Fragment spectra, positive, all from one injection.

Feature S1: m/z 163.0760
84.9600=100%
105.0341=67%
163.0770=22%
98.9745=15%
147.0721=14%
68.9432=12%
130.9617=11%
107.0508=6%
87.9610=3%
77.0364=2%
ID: Ion formula C10H11O2+; adduct and structure open. Much of the strong signal is not assigned to this ion. Observed at 15.5 min.

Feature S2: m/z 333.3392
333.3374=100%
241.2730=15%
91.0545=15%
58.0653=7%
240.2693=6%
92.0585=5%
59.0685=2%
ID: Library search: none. Formula: undetermined. Observed at 15.4 min.

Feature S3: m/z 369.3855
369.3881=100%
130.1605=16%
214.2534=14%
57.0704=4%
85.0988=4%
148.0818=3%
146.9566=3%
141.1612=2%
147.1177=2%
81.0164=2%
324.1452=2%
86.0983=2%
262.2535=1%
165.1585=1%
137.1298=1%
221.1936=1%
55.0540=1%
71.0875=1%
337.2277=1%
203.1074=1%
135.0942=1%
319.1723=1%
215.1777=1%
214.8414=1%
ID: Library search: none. Formula: undetermined. Observed at 15.5 min.

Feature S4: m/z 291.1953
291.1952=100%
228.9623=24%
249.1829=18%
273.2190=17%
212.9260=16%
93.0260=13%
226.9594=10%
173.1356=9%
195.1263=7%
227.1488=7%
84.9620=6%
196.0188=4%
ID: Ion formula probably C16H28NaO3+. Another ion of the same compound would help confirm this. Observed at 15.7 min.

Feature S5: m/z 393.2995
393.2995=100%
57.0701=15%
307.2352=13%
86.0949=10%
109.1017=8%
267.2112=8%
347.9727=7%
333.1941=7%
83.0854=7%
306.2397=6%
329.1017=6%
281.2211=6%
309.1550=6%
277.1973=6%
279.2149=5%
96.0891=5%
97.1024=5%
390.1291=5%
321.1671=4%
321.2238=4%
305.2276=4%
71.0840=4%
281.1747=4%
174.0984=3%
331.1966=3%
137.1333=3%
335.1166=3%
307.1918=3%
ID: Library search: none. Formula: undetermined. Observed at 15.9 min.

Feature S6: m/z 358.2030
80.0497=100% [C5H6N+]
91.0550=69% [C7H7+]
149.0235=57% [C8H5O3+]
183.0284=42%
127.1100=36%
339.9881=35%
209.1142=35%
96.0932=31%
145.9985=22%
297.1062=19%
ID: Ion formula probably C21H28NO4+. Observed at 15.7 min.

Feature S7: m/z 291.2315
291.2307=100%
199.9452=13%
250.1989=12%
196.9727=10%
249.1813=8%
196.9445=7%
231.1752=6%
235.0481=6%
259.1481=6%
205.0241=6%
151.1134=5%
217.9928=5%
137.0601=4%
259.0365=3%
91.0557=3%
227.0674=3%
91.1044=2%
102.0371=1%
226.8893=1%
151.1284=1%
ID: Ion formula probably C17H32NaO2+. Another ion of the same compound would help confirm this. Observed at 15.8 min.

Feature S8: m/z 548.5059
149.0601=100% [C9H9O2+]
107.0491=98% [C7H7O+]
167.0700=82% [C9H11O3+]
163.1126=25% [C11H15O+]
419.3521=18% [C27H47O3+]
205.1232=16% [C13H17O2+]
89.0604=15%
133.0867=12%
80.0564=11%
124.0768=11%
219.1750=10% [C15H23O+]
144.0799=10%
456.4995=8%
314.8239=6%
147.0774=6%
284.1400=4%
437.2343=4%
478.3172=4%
376.3234=4%
500.0210=4%
221.1170=4%
184.0714=4%
71.0860=4%
99.1150=4%
85.0998=3%
104.1067=3%
69.0706=3%
202.9055=3%
ID: [M+NH4]+ of C35H62O3; probably Irganox 1076, CCCCCCCCCCCCCCCCCCOC(=O)CCc1cc(C(C)(C)C)c(O)c(C(C)(C)C)c1 or a near isomer. Observed at 15.6 min.
Structure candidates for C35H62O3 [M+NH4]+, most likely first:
Irganox 1076, CCCCCCCCCCCCCCCCCCOC(=O)CCc1cc(C(C)(C)C)c(O)c(C(C)(C)C)c1 (0.35)
octadecyl 3-(2,3-ditert-butyl-4-hydroxyphenyl)propanoate, CCCCCCCCCCCCCCCCCCOC(=O)CCc1ccc(O)c(C(C)(C)C)c1C(C)(C)C (0.05)
other (0.60)

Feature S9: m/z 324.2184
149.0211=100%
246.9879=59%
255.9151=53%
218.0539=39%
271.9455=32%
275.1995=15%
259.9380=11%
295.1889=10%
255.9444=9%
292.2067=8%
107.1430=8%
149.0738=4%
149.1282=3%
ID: Ion formula probably C18H30NO4+. This scan alone may not settle the call. Much of the strong signal is not assigned to this ion. Observed at 15.8 min.

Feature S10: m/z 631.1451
631.1435=100% [C31H28NaO13+ (precursor)]
207.0662=50% [C11H11O4+]
237.0768=30% [C12H13O5+]
429.1201=9% [C22H21O9+]
89.0600=7% [C4H9O2+]
87.0463=4%
177.1162=3%
550.4470=3%
399.1034=2%
168.1067=2%
453.1658=2%
493.2699=2%
365.1407=2%
171.0993=1%
175.0950=1%
ID: Likely formula C31H28O13 ([M+Na]+, ion C31H28NaO13+). Another ion of the same compound would help confirm this. Observed at 15.5 min.

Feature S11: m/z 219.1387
219.1390=100% [C14H19O2+ (precursor)]
87.0436=12% [C4H7O2+]
95.0466=3%
186.9738=3%
186.9883=2%
177.1244=1%
87.0767=1%
131.9167=1%
ID: Ion formula probably C14H19O2+. Observed at 15.3 min.
Structure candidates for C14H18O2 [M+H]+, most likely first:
CC1C2CC(C1C(=O)O)C1C3C=CC(C3)C21 (0.09)
methyl tetracyclo[6.2.1.13,6.02,7]dodec-9-ene-4-carboxylate, COC(=O)C1CC2CC1C1C3C=CC(C3)C21 (0.04)
other (0.87)

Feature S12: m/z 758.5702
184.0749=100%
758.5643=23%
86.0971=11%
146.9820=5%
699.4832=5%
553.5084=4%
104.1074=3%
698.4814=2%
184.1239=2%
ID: Ion formula probably C42H81NO8P+. Another ion of the same compound would help confirm this. Observed at 15.7 min.

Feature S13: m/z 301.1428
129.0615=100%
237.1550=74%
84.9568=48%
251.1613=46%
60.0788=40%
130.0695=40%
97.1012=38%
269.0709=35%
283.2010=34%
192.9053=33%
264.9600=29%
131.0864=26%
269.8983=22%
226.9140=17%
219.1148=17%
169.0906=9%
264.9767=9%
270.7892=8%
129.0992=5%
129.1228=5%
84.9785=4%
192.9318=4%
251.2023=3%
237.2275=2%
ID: Ion formula probably C16H22NaO4+. This scan alone may not settle the call. Much of the strong signal is not assigned to this ion. Observed at 15.5 min.

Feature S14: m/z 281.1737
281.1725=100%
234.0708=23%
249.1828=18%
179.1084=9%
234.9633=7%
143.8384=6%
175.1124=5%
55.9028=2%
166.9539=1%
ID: Ion formula probably C14H26NaO4+. This scan alone may not settle the call. Observed at 15.5 min.

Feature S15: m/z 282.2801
83.0854=100% [C6H11+]
81.0693=41% [C6H9+]
69.0691=30% [C5H9+]
97.0648=28% [C6H9O+]
114.0901=28%
84.0783=15%
55.0521=15%
71.0870=14%
128.1074=14% [C7H14NO+]
135.1185=13%
282.2772=13% [C18H36NO+ (precursor)]
97.1038=12%
151.1481=11% [C11H19+]
95.0859=10% [C7H11+]
121.1010=10% [C9H13+]
149.1302=10%
178.9662=10%
86.0939=9%
71.0484=9% [C4H7O+]
56.0485=8%
265.2561=7%
123.1147=6%
93.0718=6%
264.2698=5% [C18H34N+ loss of H2O]
168.1655=4%
191.1531=4%
99.0723=3%
199.9689=3%
ID: Likely formula C18H35NO ([M+H]+, ion C18H36NO+). Observed at 15.7 min.

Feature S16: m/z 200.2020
200.2021=100% [C12H26NO+ (precursor)]
88.0762=28% [C4H10NO+]
57.0700=25% [C4H9+]
71.0850=10% [C5H11+]
74.0601=8% [C3H8NO+]
102.0913=6% [C5H12NO+ loss of C7H14]
57.0337=6% [C3H5O+]
83.0844=5%
111.1170=3% [C8H15+ loss of C4H11NO]
81.0670=3%
67.0543=3% [C5H7+]
116.1028=2%
56.0477=2%
130.1238=2% [C7H16NO+ loss of C5H10]
97.0674=2%
69.0719=2%
89.0400=1%
55.0555=1%
57.0458=1%
158.1486=1%
74.0810=1%
ID: [M+H]+ of C12H25NO; probably Dodecanamide, CCCCCCCCCCCC(N)=O or a near isomer. Observed at 15.9 min.
Structure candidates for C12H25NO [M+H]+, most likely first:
Dodecanamide, CCCCCCCCCCCC(N)=O (0.74)
other (0.26)

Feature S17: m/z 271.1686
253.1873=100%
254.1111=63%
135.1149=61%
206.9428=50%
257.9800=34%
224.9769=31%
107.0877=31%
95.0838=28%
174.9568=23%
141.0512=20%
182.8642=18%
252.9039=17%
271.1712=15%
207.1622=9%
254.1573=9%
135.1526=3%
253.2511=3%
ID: Ion formula probably C16H24NaO2+. Another ion of the same compound would help confirm this. Much of the strong signal is not assigned to this ion. Observed at 15.5 min.

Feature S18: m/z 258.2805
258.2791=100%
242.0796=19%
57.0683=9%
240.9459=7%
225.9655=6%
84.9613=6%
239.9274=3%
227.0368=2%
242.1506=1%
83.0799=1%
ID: Ion formula probably C16H36NO+. This scan alone may not settle the call. Observed at 15.2 min.

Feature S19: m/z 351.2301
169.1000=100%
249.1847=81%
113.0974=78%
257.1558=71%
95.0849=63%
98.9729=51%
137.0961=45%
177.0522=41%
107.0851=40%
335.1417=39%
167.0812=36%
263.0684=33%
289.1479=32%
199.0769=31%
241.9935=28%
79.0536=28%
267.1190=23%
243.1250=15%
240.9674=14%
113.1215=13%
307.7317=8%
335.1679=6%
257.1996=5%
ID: Ion formula probably C22H32NaO2+. Another ion of the same compound would help confirm this. Observed at 15.6 min.

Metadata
Species: Mus musculus
Acquired on: 6545 Q-TOF LC/MS
This injection: latitude and longitude as deposited: 40.00 N, 83.02 W; treatment: IL-4 engineered extracellular vesicles; extract: chloroform-methanol-water (1:3:1); health: ARDS (acute respiratory distress syndrome); material: bronchoalveolar lavage fluid
Title: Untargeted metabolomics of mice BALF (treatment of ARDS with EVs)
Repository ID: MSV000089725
